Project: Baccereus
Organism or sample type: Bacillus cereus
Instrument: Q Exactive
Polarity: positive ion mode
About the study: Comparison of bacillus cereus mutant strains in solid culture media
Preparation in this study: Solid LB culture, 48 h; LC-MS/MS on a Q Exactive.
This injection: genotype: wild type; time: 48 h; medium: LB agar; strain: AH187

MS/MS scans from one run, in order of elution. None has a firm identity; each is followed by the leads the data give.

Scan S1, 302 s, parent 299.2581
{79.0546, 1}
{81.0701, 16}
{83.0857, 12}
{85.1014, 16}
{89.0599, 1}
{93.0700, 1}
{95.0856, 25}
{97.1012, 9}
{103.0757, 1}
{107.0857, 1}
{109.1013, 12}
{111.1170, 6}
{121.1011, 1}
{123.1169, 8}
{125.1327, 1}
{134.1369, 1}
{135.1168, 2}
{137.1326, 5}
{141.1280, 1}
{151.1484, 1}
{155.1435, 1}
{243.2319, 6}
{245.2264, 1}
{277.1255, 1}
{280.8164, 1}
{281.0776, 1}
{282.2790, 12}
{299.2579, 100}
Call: A weak lead: MG 15:0, C18H36O4, [M+H-H2O]+.
Peaks: m/z 299.2579 C18H35O3+ (precursor); m/z 245.2264 C18H29+ loss of 3 H2O; m/z 243.2319 C15H31O2+ loss of C3H4O; m/z 155.1435 C10H19O+; m/z 137.1326 C10H17+; m/z 135.1168 C10H15+; m/z 125.1327 C9H17+; m/z 123.1169 C9H15+; m/z 111.1170 C8H15+; m/z 109.1013 C8H13+; m/z 103.0757 C5H11O2+; m/z 97.1012 C7H13+; m/z 95.0856 C7H11+; m/z 85.1014 C6H13+; m/z 83.0857 C6H11+; m/z 81.0701 C6H9+

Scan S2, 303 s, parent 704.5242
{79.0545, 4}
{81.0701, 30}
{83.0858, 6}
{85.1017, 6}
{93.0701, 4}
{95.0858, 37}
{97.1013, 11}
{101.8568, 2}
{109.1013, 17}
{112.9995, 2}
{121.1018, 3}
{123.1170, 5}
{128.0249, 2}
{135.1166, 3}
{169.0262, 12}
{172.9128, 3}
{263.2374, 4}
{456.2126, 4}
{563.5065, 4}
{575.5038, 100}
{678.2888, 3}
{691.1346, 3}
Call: Tentatively CCCCCC=CCC=CCCCCCCCC(=O)OC(COC(=O)CCCCCCCCCCCCCCC)COP(=O)(O)OC or a related isomer (C38H71O8P, [M+NH4]+).
Peaks: m/z 575.5038 C37H67O4+; m/z 169.0262 C4H10O5P+; m/z 123.1170 C9H15+; m/z 109.1013 C8H13+; m/z 97.1013 C7H13+; m/z 95.0858 C7H11+; m/z 85.1017 C6H13+; m/z 83.0858 C6H11+; m/z 81.0701 C6H9+
Candidates for C38H71O8P [M+NH4]+, with the chance of each: CCCCCC=CCC=CCCCCCCCC(=O)OC(COC(=O)CCCCCCCCCCCCCCC)COP(=O)(O)OC (54%); CCCCCC=CCC=CCCCCCCCC(=O)OCC(COP(=O)(O)OC)OC(=O)CCCCCCCCCCCCCCC (in silico) (4%); CCCCCC=CCCCCCCCC(=O)OCC(COP(=O)(O)OC)OC(=O)CCCCCCCC=CCCCCCCCCC (3%); not listed (39%)

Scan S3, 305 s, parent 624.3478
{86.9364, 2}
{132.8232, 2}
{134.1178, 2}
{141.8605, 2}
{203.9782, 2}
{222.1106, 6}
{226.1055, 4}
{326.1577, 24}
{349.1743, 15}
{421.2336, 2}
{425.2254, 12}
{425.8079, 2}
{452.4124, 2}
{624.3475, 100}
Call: Ion C29H51N3NaO10+, likely [M+Na]+ of C29H51N3O10; structure open. A better scan would help confirm this.
Peaks: m/z 624.3475 C29H51N3NaO10+ (precursor); m/z 425.2254 C19H34N2NaO7+; m/z 421.2336 C22H33N2O6+; m/z 349.1743 C16H26N2NaO5+; m/z 326.1577 C14H25NNaO6+; m/z 226.1055 C9H17NNaO4+; m/z 222.1106 C10H17NNaO3+; m/z 134.1178 C6H16NO2+

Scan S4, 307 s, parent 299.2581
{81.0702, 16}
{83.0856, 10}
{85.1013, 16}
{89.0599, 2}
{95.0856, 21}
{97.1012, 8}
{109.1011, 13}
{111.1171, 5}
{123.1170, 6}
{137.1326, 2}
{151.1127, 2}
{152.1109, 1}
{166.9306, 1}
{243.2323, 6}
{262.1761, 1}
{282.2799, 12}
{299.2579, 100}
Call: A weak lead: MG 15:0, C18H36O4, [M+H-H2O]+.
Peaks: m/z 299.2579 C18H35O3+ (precursor); m/z 243.2323 C15H31O2+ loss of C3H4O; m/z 151.1127 C10H15O+; m/z 137.1326 C10H17+; m/z 123.1170 C9H15+; m/z 111.1171 C8H15+; m/z 109.1011 C8H13+; m/z 97.1012 C7H13+; m/z 95.0856 C7H11+; m/z 85.1013 C6H13+; m/z 83.0856 C6H11+; m/z 81.0702 C6H9+

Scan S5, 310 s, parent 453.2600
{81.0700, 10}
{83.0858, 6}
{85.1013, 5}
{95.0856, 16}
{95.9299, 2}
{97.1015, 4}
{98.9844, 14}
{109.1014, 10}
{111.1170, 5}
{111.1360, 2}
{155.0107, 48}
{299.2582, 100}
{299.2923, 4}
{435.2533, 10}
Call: Ion formula probably C21H42O8P+. Class: Glycerophospholipids.
Peaks: m/z 299.2582 C18H35O3+; m/z 155.0107 C3H8O5P+; m/z 111.1170 C8H15+; m/z 109.1014 C8H13+; m/z 98.9844 H4O4P+; m/z 97.1015 C7H13+; m/z 95.0856 C7H11+; m/z 85.1013 C6H13+; m/z 83.0858 C6H11+; m/z 81.0700 C6H9+

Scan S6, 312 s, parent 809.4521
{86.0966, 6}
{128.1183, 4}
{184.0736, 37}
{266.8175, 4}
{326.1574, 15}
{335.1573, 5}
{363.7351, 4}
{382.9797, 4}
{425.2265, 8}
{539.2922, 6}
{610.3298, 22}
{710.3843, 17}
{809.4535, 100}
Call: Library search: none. No confident formula. Fragments with one fitting formula: 128.1183 C6H14N3+, 86.0966 C5H12N+.

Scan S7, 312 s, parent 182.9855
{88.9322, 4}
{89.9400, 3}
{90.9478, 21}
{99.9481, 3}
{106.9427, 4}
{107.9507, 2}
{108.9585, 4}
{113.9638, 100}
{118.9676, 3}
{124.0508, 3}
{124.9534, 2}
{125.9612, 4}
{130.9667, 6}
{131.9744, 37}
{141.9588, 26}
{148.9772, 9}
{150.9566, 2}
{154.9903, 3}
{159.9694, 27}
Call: Likely inorganic or metal-containing ion.

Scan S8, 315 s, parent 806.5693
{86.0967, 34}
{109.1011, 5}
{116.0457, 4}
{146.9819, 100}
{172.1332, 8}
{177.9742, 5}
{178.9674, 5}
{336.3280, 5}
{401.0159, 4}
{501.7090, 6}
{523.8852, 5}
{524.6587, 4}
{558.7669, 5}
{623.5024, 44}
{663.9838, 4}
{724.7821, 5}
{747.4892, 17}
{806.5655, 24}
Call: Ion formula probably C44H82NNaO8P+. Class: Glycerophospholipids.
Peaks: m/z 806.5655 C44H82NNaO8P+ (precursor); m/z 172.1332 C9H18NO2+; m/z 146.9819 C2H5NaO4P+; m/z 109.1011 C8H13+; m/z 86.0967 C5H12N+

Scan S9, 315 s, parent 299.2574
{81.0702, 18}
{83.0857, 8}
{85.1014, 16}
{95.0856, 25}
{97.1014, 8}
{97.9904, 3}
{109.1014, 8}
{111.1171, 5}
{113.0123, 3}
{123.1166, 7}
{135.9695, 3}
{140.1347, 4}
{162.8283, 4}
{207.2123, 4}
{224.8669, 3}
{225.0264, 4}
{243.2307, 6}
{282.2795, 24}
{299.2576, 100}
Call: A weak lead: MG 15:0, C18H36O4, [M+H-H2O]+.
Peaks: m/z 299.2576 C18H35O3+ (precursor); m/z 123.1166 C9H15+; m/z 111.1171 C8H15+; m/z 109.1014 C8H13+; m/z 97.1014 C7H13+; m/z 95.0856 C7H11+; m/z 85.1014 C6H13+; m/z 83.0857 C6H11+; m/z 81.0702 C6H9+

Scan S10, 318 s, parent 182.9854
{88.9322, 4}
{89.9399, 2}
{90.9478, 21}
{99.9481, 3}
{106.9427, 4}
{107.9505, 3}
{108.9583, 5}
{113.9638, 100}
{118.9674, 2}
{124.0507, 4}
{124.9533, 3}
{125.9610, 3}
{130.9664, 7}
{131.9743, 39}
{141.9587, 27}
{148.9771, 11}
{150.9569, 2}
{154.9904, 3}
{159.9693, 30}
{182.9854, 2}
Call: Reads as iron adduct ion (FeC5H7N2O2+).

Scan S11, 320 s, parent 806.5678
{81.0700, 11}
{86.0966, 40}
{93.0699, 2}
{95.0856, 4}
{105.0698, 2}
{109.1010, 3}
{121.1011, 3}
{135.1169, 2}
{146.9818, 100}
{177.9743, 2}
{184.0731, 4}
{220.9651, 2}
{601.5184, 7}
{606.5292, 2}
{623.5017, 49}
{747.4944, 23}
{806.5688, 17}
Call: Ion C44H82NNaO8P+, likely [M+Na]+ of C44H82NO8P; structure open. Class: Glycerophospholipids.
Peaks: m/z 806.5688 C44H82NNaO8P+ (precursor); m/z 747.4944 C41H73NaO8P+ loss of C3H9N; m/z 146.9818 C2H5NaO4P+; m/z 86.0966 C5H12N+; m/z 81.0700 C6H9+

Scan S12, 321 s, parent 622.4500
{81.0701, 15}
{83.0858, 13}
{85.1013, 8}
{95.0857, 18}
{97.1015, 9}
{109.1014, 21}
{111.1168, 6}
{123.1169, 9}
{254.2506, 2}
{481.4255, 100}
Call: Ion formula probably C30H65NNaO10+. This ion alone may not settle the call.

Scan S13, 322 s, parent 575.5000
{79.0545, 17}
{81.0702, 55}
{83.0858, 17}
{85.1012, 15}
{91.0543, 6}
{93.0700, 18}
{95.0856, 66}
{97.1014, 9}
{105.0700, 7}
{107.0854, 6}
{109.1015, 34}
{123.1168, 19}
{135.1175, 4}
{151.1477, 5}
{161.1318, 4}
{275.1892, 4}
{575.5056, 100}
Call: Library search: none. Formula candidates: C32H67N2O6+ (97% of fragment height). If C32H67N2O6+: fragment formulas: 161.1318 C12H17+, 151.1477 C11H19+, 135.1175 C10H15+, 123.1168 C9H15+, 109.1015 C8H13+, 107.0854 C8H11+, 105.0700 C8H9+, 97.1014 C7H13+, 95.0856 C7H11+, 93.0700 C7H9+, 91.0543 C7H7+, 85.1012 C6H13+, 83.0858 C6H11+, 81.0702 C6H9+, 79.0545 C6H7+.

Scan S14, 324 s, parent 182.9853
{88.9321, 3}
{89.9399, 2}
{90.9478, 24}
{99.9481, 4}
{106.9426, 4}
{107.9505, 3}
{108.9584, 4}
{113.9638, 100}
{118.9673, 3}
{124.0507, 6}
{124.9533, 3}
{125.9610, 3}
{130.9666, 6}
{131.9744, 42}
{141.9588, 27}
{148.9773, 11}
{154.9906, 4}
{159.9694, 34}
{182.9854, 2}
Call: Likely inorganic or metal-containing ion.

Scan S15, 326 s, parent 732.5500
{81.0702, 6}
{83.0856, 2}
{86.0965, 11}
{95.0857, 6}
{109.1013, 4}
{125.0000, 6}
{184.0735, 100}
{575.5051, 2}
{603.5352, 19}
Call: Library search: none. No confident formula. Fragments with one fitting formula: 95.0857 C7H11+, 86.0965 C5H12N+, 81.0702 C6H9+.

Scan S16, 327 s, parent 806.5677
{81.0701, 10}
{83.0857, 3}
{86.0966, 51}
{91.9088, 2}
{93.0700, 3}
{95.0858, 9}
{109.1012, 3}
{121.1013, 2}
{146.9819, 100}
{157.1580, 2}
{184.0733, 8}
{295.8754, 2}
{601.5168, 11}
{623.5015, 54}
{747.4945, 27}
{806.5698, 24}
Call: Ion C44H82NNaO8P+, likely [M+Na]+ of C44H82NO8P; structure open. Class: Glycerophospholipids.
Peaks: m/z 806.5698 C44H82NNaO8P+ (precursor); m/z 747.4945 C41H73NaO8P+ loss of C3H9N; m/z 601.5168 C37H70NaO4+; m/z 146.9819 C2H5NaO4P+; m/z 95.0858 C7H11+; m/z 86.0966 C5H12N+; m/z 81.0701 C6H9+

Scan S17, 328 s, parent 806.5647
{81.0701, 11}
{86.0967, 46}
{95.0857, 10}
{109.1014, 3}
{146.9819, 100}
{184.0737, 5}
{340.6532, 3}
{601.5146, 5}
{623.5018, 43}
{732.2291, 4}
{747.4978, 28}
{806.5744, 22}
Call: Ion C44H82NNaO8P+, likely [M+Na]+ of C44H82NO8P; structure open.
Peaks: m/z 806.5744 C44H82NNaO8P+ (precursor); m/z 146.9819 C2H5NaO4P+; m/z 95.0857 C7H11+; m/z 86.0967 C5H12N+; m/z 81.0701 C6H9+

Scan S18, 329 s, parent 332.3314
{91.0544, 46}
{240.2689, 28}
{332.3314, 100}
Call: Tentatively Benzyl-dimethyl-tetradecylammonium, CCCCCCCCCCCCCC[N+](C)(C)Cc1ccccc1 or a related isomer (C23H42N, [M]+). Class: Benzene and substituted derivatives.
Peaks: m/z 332.3314 C23H42N+ (precursor); m/z 240.2689 C16H34N+ loss of C7H8; m/z 91.0544 C7H7+
Candidates, with the chance of each: Benzyl-dimethyl-tetradecylammonium, CCCCCCCCCCCCCC[N+](C)(C)Cc1ccccc1 as [M]+ (60%); Piptamine(antibiotic), CCCCCCCCCCCCCCCN(C)Cc1ccccc1 as [M+H]+ (3%); N-benzyl-14-methylpentadecan-1-amine, CC(C)CCCCCCCCCCCCCNCc1ccccc1 as [M+H]+ (3%); not listed (34%)

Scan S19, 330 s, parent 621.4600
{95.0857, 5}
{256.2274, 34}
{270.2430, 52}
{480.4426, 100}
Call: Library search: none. Formula candidates: C34H61N4O6+ (100% of fragment height). Fragments with one fitting formula: 95.0857 C7H11+.
